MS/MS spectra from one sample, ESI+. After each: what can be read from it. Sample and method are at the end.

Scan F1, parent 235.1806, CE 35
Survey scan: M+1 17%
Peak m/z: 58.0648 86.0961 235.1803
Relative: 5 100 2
C14H23N2O+; most likely C14H22N2O as [M+H]+. No structure assigned. Confidence 0.99. Observed at 6.7 min.
Assigned peaks: 58.0648 C3H8N+ (C11H15NO lost) | 86.0961 C5H12N+ (C9H11NO lost) | 235.1803 precursor

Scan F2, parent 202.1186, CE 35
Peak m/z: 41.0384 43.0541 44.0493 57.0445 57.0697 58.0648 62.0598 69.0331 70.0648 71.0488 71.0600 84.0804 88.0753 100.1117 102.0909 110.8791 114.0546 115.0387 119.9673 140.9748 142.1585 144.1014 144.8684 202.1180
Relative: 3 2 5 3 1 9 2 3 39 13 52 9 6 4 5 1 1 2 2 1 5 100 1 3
[M+H]+ of C8H15N3O3; best candidate, uncertain: 2-Oxo-5-(3,3-dimethylguanidine-1-yl)pentanoic acid, CN(C)C(N)=NCCCC(=O)C(=O)O. Confidence 0.65. The spectrum may be mixed. Observed at 6.6 min.
Assigned peaks: 44.0493 C2H6N+ (C6H10N2O3 lost) | 58.0648 C3H8N+ (C5H8N2O3 lost) | 70.0648 C4H8N+ (C4H8N2O3 lost) | 71.0488 C4H7O+ (C4H9N3O2 lost) | 71.0600 C3H7N2+ (C5H9NO3 lost) | 84.0804 C5H10N+ (C3H6N2O3 lost) | 88.0753 C4H10NO+ (C4H6N2O2 lost) | 102.0909 C5H12NO+ (C3H4N2O2 lost) | 144.1014 C7H14NO2+ (CH2N2O lost) | 202.1180 precursor
Structure candidates for C8H15N3O3 [M+H]+, most likely first: 2-Oxo-5-(3,3-dimethylguanidine-1-yl)pentanoic acid, CN(C)C(N)=NCCCC(=O)C(=O)O: 0.65 | 5-(3,3'-dimethylguanidino)-2-oxopentanoate, CN=C(NC)NCCCC(=O)C(=O)O: 0.05 | not listed: 0.30

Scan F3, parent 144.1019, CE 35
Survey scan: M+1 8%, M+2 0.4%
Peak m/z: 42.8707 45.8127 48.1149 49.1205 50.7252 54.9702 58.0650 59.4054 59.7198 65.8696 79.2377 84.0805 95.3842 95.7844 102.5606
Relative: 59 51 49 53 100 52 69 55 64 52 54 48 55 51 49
The ion is C7H14NO2+. Much of the strong signal is not assigned to this ion. Observed at 6.7 min.

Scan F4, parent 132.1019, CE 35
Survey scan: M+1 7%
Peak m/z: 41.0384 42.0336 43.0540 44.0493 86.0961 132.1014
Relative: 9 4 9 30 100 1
Likely Leucine, CC(C)CC(N)C(=O)O or a close isomer (C6H13NO2, [M+H]+). Likely class: Carboxylic acids and derivatives. Confidence 0.78. Observed at 6.7 min.
Assigned peaks: 41.0384 C3H5+ (C3H9NO2 lost) | 43.0540 C3H7+ (C3H7NO2 lost) | 44.0493 C2H6N+ (C4H8O2 lost) | 86.0961 C5H12N+ (CH2O2 lost) | 132.1014 precursor
Structure candidates for C6H13NO2 [M+H]+, most likely first: Leucine, CC(C)CC(N)C(=O)O: 0.41 | not listed: 0.59

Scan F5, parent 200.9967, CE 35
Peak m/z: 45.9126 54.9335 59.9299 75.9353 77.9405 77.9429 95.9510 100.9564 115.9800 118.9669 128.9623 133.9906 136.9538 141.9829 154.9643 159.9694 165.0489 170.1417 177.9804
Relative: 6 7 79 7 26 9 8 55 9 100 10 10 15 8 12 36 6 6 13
Reads as inorganic or metal-containing ion. Confidence 0.80. Observed at 6.6 min.

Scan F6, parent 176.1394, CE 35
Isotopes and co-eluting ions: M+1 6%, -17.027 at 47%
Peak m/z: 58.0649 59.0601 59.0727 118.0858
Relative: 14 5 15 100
Tentative composition C7H18N3O2+. Confidence 0.84. Observed at 6.7 min.
Assigned peaks: 58.0649 C3H8N+ (C4H10N2O2 lost) | 59.0601 C2H7N2+ (C5H11NO2 lost) | 118.0858 C5H12NO2+ (C2H6N2 lost)

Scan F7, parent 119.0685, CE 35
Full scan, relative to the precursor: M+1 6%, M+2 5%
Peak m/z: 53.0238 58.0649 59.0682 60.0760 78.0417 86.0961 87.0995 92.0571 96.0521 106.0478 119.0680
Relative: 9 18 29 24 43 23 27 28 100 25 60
The ion is C8H8N+. What was isolated is the M+1 isotope of that ion. Observed at 6.6 min.

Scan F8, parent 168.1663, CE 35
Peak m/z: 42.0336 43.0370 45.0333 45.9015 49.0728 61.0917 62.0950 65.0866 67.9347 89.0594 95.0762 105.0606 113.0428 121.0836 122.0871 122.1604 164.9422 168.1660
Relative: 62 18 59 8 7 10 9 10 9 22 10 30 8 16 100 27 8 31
Precursor loses CH2O2 to 122.1604. No formula scored well. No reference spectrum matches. Observed at 6.7 min.

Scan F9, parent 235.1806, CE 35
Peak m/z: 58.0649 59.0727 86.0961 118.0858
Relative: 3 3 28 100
Tentative composition C14H23N2O+. Much of the strong signal is not assigned to this ion. The spectrum may be mixed. Observed at 6.7 min.

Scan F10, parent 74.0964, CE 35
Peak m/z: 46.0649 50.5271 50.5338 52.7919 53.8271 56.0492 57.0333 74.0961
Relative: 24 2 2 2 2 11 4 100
The ion is C4H12N+. Confidence 1.00. Observed at 6.7 min.
Assigned peaks: 46.0649 C2H8N+ (C2H4 lost) | 74.0961 precursor

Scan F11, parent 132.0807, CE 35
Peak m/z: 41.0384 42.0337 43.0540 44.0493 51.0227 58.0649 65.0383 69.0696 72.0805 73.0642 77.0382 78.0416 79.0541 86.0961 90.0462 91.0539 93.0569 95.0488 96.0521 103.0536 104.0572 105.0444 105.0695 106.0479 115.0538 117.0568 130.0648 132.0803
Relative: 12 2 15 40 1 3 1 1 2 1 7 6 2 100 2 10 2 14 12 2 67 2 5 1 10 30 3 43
Tentative composition C9H10N+. Much of the strong signal is not assigned to this ion. The spectrum may be mixed. Observed at 6.6 min.

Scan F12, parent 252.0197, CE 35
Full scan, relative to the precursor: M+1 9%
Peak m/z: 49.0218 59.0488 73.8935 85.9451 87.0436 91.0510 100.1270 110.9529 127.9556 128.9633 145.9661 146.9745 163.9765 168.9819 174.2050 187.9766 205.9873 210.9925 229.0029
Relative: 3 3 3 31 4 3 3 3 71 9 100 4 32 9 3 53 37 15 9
Reads as inorganic or metal-containing ion. Confidence 0.80. Observed at 6.6 min.

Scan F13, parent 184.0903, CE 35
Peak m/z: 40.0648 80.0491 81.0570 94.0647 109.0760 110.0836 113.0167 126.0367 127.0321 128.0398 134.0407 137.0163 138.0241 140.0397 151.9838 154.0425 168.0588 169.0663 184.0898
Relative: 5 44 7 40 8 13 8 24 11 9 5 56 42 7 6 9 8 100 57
C8H14N3S+; most likely C8H13N3S as [M+H]+. No structure assigned. Confidence 0.72. Observed at 6.7 min.
Assigned peaks: 80.0491 C5H6N+ (C3H8N2S lost) | 94.0647 C6H8N+ (C2H6N2S lost) | 109.0760 C6H9N2+ (C2H5NS lost) | 113.0167 C4H5N2S+ (C4H9N lost) | 126.0367 C6H8NS+ (C2H6N2 lost) | 127.0321 C5H7N2S+ (C3H7N lost) | 138.0241 C6H6N2S+• | 154.0425 C6H8N3S+ (C2H6 lost) | 168.0588 C7H10N3S+ (CH4 lost) | 169.0663 C7H11N3S+• | 184.0898 precursor

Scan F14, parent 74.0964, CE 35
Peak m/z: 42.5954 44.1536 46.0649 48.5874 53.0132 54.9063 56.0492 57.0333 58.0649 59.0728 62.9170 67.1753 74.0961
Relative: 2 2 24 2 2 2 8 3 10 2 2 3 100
The ion is C4H12N+. Confidence 1.00. Observed at 6.7 min.
Assigned peaks: 46.0649 C2H8N+ (C2H4 lost) | 58.0649 C3H8N+ (CH4 lost) | 74.0961 precursor

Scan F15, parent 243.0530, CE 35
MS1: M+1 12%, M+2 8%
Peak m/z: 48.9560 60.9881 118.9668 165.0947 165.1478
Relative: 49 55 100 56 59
The ion is C11H12KN2O2+. Another ion of the same compound would help confirm this. Much of the strong signal is not assigned to this ion. Observed at 6.6 min.

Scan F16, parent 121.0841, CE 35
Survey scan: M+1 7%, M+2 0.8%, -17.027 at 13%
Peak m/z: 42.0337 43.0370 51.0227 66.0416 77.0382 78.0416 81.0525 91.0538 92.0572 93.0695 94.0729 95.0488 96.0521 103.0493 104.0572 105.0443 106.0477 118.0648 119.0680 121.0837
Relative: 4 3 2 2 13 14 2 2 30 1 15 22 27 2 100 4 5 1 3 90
The ion is C8H10N+. What was isolated is the M+1 isotope of that ion. Observed at 6.6 min.

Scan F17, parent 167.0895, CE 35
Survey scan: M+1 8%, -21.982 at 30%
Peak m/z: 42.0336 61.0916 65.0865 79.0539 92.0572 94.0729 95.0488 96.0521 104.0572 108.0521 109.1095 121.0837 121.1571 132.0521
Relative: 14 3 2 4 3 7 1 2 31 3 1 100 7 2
The ion is C9H12NO2+. What was isolated is the M+1 isotope of that ion. Observed at 6.6 min.

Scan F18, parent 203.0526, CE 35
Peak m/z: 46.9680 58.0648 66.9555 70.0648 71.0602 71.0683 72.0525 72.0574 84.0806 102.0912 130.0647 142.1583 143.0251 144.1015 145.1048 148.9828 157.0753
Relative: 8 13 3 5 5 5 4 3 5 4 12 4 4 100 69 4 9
Tentative composition C6H12NaO6+. The call may need more than this one scan. Much of the strong signal is not assigned to this ion. The spectrum may be mixed. Observed at 6.7 min.

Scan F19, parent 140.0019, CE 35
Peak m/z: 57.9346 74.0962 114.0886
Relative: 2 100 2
Reads as inorganic or metal-containing ion. A better scan would help confirm this. Confidence 0.78. The spectrum may be mixed. Observed at 6.7 min.

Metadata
Source: Homo sapiens
Acquired on: Thermo Orbitrap Fusion Lumos Tribrid
Method: HILIC positive
Clinical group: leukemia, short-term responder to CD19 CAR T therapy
Material: bone marrow serum
Treatment: CD19 CAR T cell therapy
Time: day 28 after CAR T infusion
Run details: sample source: Bone marrow serum
Title: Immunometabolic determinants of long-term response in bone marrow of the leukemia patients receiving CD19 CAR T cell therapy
